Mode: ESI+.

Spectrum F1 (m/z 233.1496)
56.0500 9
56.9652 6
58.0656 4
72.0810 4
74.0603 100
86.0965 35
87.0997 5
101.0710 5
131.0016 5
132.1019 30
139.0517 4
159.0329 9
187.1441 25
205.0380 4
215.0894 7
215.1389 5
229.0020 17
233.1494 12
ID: Ion C10H21N2O4+, likely [M+H]+ of C10H20N2O4; structure open. Class: Carboxylic acids and derivatives. tR 0.6 min.
Structure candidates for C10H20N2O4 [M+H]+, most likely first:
  Threonylleucine, CC(C)CC(NC(=O)C(N)C(C)O)C(=O)O (0.30)
  Thr-Ile, CCC(C)C(NC(=O)C(N)C(C)O)C(=O)O (0.10)
  not listed (0.60)
Annotated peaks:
  56.0500: C3H6N+
  72.0810: C4H10N+
  74.0603: C3H8NO+
  86.0965: C5H12N+
  101.0710: C4H9N2O+
  132.1019: C6H14NO2+
  187.1441: C9H19N2O2+ (CH2O2 lost)
  215.1389: C10H19N2O3+ (H2O lost)
  233.1494: precursor

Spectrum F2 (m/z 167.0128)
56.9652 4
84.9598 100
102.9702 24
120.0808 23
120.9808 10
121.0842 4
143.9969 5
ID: Probably not a sample metabolite as such: calcium adduct ion, CaC5H7N2O2+. tR 0.6 min.

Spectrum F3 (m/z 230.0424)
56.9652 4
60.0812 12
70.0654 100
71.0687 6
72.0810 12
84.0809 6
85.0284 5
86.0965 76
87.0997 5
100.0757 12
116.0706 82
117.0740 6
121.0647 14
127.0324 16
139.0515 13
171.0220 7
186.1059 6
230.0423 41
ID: Ion formula probably C10H9NNaO4+. Another ion of the same compound would help confirm this. Some main peaks are unassigned, so the spectrum may be mixed. tR 0.6 min.

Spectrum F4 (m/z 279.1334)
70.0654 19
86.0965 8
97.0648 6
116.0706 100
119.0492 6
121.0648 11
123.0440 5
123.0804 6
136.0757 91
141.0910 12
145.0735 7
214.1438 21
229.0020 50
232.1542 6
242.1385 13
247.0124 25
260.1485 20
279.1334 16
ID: Likely tyrosyl-proline, NC(Cc1ccc(O)cc1)C(=O)N1CCCC1C(=O)O or a close isomer (C14H18N2O4, [M+H]+). Class: Carboxylic acids and derivatives. tR 0.6 min.
Structure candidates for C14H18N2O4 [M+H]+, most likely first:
  tyrosyl-proline, NC(Cc1ccc(O)cc1)C(=O)N1CCCC1C(=O)O (0.43)
  not listed (0.57)
Annotated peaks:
  70.0654: C4H8N+
  86.0965: C5H12N+
  97.0648: C6H9O+
  116.0706: C5H10NO2+
  119.0492: C8H7O+
  121.0648: C8H9O+
  123.0440: C7H7O2+
  123.0804: C8H11O+
  136.0757: C8H10NO+
  141.0910: C8H13O2+
  279.1334: precursor

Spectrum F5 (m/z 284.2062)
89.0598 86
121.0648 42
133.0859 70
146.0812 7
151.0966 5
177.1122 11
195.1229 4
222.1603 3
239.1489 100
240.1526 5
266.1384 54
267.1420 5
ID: Tentatively 3,6,9,12,15-Pentaoxaheptadecan-1-ol, CCOCCOCCOCCOCCOCCO (C12H26O6, [M+NH4]+). Class: Organooxygen compounds. tR 0.6 min.
Structure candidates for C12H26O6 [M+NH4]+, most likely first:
  3,6,9,12,15-Pentaoxaheptadecan-1-ol, CCOCCOCCOCCOCCOCCO (0.52)
  not listed (0.48)
Annotated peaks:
  89.0598: C4H9O2+
  121.0648: C8H9O+
  151.0966: C6H15O4+
  195.1229: C8H19O5+ (C4H11NO lost)
  239.1489: C10H23O6+ (C2H7N lost)

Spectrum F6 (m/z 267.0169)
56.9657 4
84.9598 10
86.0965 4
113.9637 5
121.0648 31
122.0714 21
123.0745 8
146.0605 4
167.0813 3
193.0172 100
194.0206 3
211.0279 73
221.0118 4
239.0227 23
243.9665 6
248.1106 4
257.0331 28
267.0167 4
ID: Likely metal adduct ion. tR 0.6 min.

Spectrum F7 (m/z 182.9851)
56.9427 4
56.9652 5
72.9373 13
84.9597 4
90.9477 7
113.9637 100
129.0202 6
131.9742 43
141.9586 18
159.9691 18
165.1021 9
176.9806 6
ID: Likely inorganic or metal-containing ion. tR 0.6 min.

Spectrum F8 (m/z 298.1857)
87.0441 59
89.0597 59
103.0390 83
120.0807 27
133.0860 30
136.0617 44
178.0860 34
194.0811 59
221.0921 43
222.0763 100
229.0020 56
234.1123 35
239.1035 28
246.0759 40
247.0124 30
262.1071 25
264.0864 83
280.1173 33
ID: The ion is C12H28NO7+. This scan alone may not settle the call. Some main peaks are unassigned, so the spectrum may be mixed. tR 0.6 min.

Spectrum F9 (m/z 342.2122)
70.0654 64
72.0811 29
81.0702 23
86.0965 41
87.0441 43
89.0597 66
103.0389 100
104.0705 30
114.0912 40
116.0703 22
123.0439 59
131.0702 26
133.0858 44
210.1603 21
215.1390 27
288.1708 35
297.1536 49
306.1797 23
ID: Ion formula probably C14H32NO8+. This scan alone may not settle the call. tR 0.7 min.
Annotated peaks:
  81.0702: C6H9+
  87.0441: C4H7O2+
  89.0597: C4H9O2+
  103.0389: C4H7O3+
  123.0439: C7H7O2+
  131.0702: C6H11O3+
  297.1536: C12H25O8+ (C2H7N lost)

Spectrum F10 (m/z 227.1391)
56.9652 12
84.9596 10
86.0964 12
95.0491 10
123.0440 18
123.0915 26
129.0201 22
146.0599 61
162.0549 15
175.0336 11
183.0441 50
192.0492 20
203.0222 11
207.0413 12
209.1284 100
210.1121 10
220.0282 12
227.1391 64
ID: Ion formula probably C11H19N2O3+. tR 0.7 min.
Annotated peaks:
  86.0964: C5H12N+
  95.0491: C6H7O+
  123.0440: C7H7O2+
  123.0915: C7H11N2+
  146.0599: C9H8NO+ (C2H11NO2 lost)
  209.1284: C11H17N2O2+ (H2O lost)
  210.1121: C11H16NO3+ (NH3 lost)
  227.1391: precursor

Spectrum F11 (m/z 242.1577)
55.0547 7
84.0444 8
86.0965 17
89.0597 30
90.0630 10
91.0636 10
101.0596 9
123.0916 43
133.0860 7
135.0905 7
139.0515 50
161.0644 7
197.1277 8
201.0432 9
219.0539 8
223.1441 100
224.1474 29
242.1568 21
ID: Small ions: 86.0965 C5H12N+, 84.0444 C4H6NO+, 55.0547 C4H7+. Often a marker: 86.0965 (leucine or isoleucine immonium); isomers are possible. tR 0.7 min.

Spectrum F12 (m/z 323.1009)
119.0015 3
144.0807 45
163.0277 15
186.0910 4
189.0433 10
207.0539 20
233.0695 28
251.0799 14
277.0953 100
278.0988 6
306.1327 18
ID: Likely metal adduct ion. tR 0.7 min.

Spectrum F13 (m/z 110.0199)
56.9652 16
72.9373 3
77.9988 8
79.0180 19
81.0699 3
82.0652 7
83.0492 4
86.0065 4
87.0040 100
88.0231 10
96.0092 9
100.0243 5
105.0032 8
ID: Probably not a sample metabolite as such: magnesium adduct ion, MgC2H4N3O+. This scan alone may not settle the call. tR 0.7 min.

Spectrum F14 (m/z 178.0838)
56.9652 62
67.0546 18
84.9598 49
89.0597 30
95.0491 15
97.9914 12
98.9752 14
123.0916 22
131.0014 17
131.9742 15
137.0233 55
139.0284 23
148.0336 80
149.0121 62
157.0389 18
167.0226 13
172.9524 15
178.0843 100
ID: The ion is C8H13NNaO2+. Another ion of the same compound would help confirm this. Some main peaks are unassigned, so the spectrum may be mixed. tR 0.7 min.

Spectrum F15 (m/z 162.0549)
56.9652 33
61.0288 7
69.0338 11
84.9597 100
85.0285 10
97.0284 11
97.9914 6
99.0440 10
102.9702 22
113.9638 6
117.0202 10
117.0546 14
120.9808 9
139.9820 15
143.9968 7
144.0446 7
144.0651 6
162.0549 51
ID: Ion formula probably C9H8NO2+. This scan alone may not settle the call. Some main peaks are unassigned, so the spectrum may be mixed. tR 0.7 min.

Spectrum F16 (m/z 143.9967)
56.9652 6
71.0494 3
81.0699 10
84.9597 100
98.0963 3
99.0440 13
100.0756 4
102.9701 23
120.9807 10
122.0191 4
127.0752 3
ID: Likely inorganic or metal-containing ion. This scan alone may not settle the call. tR 0.7 min.

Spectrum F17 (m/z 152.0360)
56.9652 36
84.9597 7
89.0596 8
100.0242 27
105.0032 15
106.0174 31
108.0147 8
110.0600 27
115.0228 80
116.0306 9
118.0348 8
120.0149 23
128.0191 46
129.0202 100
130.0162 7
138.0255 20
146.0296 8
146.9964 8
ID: Small ions: 89.0596 C4H9O2+. tR 0.8 min.

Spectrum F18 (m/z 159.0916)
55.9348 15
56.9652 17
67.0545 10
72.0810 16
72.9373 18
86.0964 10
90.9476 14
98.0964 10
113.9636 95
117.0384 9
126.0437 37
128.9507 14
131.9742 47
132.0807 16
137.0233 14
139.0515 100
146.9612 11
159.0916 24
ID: The ion is C10H11N2+. This scan alone may not settle the call. Some main peaks are unassigned, so the spectrum may be mixed. tR 0.8 min.

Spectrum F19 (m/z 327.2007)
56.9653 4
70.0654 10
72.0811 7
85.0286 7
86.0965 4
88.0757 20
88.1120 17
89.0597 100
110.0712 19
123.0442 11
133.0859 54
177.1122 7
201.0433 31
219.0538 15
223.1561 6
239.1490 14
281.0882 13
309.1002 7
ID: Small ions: 123.0442 C7H7O2+, 110.0712 C5H8N3+, 89.0597 C4H9O2+, 88.1120 C5H14N+, 88.0757 C4H10NO+, 85.0286 C4H5O2+, 72.0811 C4H10N+, 70.0654 C4H8N+. Often a marker: 110.0712 (histidine immonium), 89.0597 (polyethylene glycol unit); isomers are possible. tR 0.8 min.

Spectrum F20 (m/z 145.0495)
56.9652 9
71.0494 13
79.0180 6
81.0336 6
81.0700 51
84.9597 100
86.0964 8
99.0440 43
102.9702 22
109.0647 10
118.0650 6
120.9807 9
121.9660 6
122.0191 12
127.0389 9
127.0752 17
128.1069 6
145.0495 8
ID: Ion formula probably C6H9O4+. Some main peaks are unassigned, so the spectrum may be mixed. tR 0.8 min.

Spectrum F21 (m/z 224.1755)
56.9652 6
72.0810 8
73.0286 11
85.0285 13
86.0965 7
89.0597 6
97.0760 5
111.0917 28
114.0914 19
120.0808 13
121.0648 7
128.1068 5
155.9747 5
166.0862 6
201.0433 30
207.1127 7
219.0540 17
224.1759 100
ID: The ion is C12H22N3O+. This scan alone may not settle the call. tR 0.8 min.

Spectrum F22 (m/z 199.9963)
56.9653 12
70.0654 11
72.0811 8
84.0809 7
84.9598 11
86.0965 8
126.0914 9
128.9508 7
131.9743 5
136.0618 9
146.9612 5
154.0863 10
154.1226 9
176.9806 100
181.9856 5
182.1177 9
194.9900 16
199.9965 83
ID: Likely inorganic or metal-containing ion. tR 0.8 min.

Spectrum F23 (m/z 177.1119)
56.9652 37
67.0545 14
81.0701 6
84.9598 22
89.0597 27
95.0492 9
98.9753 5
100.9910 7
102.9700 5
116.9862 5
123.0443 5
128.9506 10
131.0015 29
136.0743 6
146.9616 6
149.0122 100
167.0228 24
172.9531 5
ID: Ion formula probably C8H17O4+. This scan alone may not settle the call. Some main peaks are unassigned, so the spectrum may be mixed. tR 0.8 min.

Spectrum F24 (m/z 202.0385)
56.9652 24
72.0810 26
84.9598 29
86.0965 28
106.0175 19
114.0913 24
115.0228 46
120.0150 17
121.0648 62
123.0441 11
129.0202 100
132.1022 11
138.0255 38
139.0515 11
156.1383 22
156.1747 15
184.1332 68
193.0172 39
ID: Small ions: 123.0441 C7H7O2+. tR 0.8 min.

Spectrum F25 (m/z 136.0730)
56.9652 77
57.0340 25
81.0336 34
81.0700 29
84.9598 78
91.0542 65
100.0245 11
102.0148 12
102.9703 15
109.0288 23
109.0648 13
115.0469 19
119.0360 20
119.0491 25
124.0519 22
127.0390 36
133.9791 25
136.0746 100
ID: The ion is C6H11NNaO+. Another ion of the same compound would help confirm this. tR 0.8 min.

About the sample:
Source: Homo sapiens
Acquired on: Q Exactive
Study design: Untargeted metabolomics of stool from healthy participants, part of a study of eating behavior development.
Sample: clinical group: healthy; material: stool; method: C18 RP-UHPLC, Q Exactive, positive mode; extract: ethanol-water (9:1)
Study: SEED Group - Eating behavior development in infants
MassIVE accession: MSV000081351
